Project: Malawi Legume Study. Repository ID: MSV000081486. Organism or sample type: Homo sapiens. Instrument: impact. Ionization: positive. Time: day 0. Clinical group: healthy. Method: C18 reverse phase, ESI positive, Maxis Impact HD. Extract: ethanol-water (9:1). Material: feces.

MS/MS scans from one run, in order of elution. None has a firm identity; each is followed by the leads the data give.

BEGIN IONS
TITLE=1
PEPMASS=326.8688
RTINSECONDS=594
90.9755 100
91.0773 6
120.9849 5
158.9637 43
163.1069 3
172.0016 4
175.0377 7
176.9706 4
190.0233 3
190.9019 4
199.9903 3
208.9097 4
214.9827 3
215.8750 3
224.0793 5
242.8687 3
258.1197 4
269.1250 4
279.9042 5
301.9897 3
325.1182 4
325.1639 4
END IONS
Reads as inorganic or metal-containing ion. A better scan would help confirm this.

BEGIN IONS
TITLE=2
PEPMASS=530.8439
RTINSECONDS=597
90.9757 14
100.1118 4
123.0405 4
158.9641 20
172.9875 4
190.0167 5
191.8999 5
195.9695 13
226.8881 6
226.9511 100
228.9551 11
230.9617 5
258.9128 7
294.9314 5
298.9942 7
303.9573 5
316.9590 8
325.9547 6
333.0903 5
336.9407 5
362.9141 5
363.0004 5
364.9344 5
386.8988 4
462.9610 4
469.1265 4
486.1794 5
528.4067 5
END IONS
Reads as inorganic or metal-containing ion.

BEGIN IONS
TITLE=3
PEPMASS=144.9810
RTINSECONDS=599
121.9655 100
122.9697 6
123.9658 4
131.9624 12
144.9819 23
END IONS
Reads as inorganic or metal-containing ion.
